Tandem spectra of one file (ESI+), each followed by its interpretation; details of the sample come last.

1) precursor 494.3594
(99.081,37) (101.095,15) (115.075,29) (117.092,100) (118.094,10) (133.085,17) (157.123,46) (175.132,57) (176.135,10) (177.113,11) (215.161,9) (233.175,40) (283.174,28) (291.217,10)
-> No formula scored well. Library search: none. Observed at 458 s.

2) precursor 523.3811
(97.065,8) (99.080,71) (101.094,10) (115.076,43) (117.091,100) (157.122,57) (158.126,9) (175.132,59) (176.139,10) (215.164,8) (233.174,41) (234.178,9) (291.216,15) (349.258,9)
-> Ion C27H55O9+, likely [M+H]+ of C27H54O9; structure open. (p = 0.87). Observed at 472 s.
Peak assignments: 97.065 C6H9O+; 99.080 C6H11O+; 101.094 C6H13O+; 115.076 C6H11O2+; 117.091 C6H13O2+; 157.122 C9H17O2+; 175.132 C9H19O3+; 215.164 C12H23O3+; 233.174 C12H25O4+; 291.216 C15H31O5+; 349.258 C18H37O6+ (loss of C9H18O3)

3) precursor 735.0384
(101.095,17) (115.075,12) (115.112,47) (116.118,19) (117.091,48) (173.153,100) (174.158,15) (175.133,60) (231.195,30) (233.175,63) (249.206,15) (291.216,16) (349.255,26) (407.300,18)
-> No formula scored well. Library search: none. Observed at 575 s.

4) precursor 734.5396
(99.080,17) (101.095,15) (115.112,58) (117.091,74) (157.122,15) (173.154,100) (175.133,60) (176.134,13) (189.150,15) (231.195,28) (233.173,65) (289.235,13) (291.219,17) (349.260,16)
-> Formula candidates: C39H76NO11+ (score 0.37, explains 90%). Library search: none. Observed at 577 s.

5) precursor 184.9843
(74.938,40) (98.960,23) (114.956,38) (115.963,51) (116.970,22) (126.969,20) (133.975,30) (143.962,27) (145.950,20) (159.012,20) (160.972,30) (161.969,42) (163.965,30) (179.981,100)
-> Reads as inorganic or metal-containing ion. A better scan would help confirm this. (p = 0.78). Observed at 600 s.

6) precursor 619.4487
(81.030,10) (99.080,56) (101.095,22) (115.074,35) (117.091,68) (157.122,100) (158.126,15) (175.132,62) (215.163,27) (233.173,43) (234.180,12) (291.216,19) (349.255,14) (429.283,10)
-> No formula scored well. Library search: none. Observed at 504 s.

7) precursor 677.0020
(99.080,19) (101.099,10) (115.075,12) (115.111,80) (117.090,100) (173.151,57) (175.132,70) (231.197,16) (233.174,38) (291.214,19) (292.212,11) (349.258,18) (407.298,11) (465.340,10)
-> No formula scored well. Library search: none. Observed at 552 s.

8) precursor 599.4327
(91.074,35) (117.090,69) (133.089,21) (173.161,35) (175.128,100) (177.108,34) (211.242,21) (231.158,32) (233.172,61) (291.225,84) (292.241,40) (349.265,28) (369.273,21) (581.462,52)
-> Tentative composition C30H63O11+. A better scan would help confirm this. Much of the strong signal is not assigned to this ion. Observed at 455 s.

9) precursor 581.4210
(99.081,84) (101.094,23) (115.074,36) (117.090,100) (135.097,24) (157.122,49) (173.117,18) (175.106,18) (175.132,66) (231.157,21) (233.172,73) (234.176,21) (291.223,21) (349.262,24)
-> Ion C30H61O10+, likely [M+H]+ of C30H60O10; structure open. (p = 0.85). Observed at 492 s.
Structure candidates, most likely first: PPG (10), CC(O)COC(C)COC(C)COC(C)COC(C)COC(C)COC(C)COC(C)COC(C)COC(C)CO as [M+H-H2O]+ 0.08; 1,5,9,13,17,21,25,29,33,37-decaoxacyclotetracontane, C1COCCCOCCCOCCCOCCCOCCCOCCCOCCCOCCCOCCCOC1 as [M+H]+ 0.03; not listed 0.89
Peak assignments: 99.081 C6H11O+; 101.094 C6H13O+; 115.074 C6H11O2+; 117.090 C6H13O2+; 157.122 C9H17O2+; 173.117 C9H17O3+; 175.132 C9H19O3+; 231.157 C12H23O4+; 233.172 C12H25O4+; 349.262 C18H37O6+

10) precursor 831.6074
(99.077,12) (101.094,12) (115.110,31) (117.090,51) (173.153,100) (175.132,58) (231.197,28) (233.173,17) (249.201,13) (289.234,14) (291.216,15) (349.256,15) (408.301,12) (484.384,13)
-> Tentative composition C42H87O15+. A better scan would help confirm this. (p = 0.72). Observed at 519 s.
Structure candidates for C42H86O15 [M+H]+, most likely first: CC(O)COC(C)COC(C)COC(C)COC(C)COC(C)COC(C)COC(C)COC(C)COC(C)COC(C)COC(C)COC(C)COC(C)CO 0.27; not listed 0.73
Peak assignments: 101.094 C6H13O+; 115.110 C7H15O+; 117.090 C6H13O2+; 173.153 C10H21O2+; 175.132 C9H19O3+; 231.197 C13H27O3+; 233.173 C12H25O4+; 291.216 C15H31O5+

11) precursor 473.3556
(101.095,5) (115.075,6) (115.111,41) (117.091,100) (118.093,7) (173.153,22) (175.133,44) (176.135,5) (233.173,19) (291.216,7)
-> Formula candidates: C25H49N2O6+ (score 0.10, explains 83%). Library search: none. Observed at 473 s.

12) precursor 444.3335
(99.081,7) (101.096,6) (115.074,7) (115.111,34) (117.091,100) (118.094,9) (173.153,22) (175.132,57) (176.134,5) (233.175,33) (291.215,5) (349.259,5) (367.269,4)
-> Formula candidates: C24H46NO6+ (score 0.79, explains 84%). If right, neutral C24H45NO6, [M+H]+. Under C24H46NO6+: main product ions: 349.259 C18H37O6+, 291.215 C15H31O5+, 233.175 C12H25O4+, 175.132 C9H19O3+, 173.153 C10H21O2+, 117.091 C6H13O2+, 115.111 C7H15O+, 115.074 C6H11O2+, 101.096 C6H13O+, 99.081 C6H11O+. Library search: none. Observed at 461 s.

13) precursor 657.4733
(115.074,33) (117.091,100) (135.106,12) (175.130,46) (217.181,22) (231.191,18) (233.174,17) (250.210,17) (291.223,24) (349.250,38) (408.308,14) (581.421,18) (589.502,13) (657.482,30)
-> Likely PPG (11), CC(O)COC(C)COC(C)COC(C)COC(C)COC(C)COC(C)COC(C)COC(C)COC(C)COC(C)CO (C33H68O12, [M+H]+). Likely class: Organooxygen compounds. (p = 0.76). Observed at 465 s.
Structure candidates for C33H68O12 [M+H]+, most likely first: PPG (11), CC(O)COC(C)COC(C)COC(C)COC(C)COC(C)COC(C)COC(C)COC(C)COC(C)COC(C)CO 0.76; not listed 0.24
Peak assignments: 115.074 C6H11O2+; 117.091 C6H13O2+; 217.181 C12H25O3+; 233.174 C12H25O4+; 349.250 C25H33O+; 581.421 C30H61O10+ (loss of C3H8O2); 657.482 C33H69O12+ (precursor)

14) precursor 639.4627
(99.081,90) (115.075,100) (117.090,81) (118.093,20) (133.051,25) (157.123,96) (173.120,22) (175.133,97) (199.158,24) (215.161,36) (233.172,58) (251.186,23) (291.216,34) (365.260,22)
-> Tentative composition C33H67O11+. A better scan would help confirm this. (p = 0.73). Observed at 513 s.
Peak assignments: 99.081 C6H11O+; 115.075 C6H11O2+; 117.090 C6H13O2+; 133.051 C5H9O4+; 157.123 C9H17O2+; 175.133 C9H19O3+; 251.186 C12H27O5+; 291.216 C15H31O5+

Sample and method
Sample origin: Homo sapiens
Acquired on: maXis
This injection: time: Week 4; clinical group: healthy; method: reverse phase C18, positive ESI, Maxis Impact II; material: skin swab, armpit
Title: Lululemon clothes study
Accession: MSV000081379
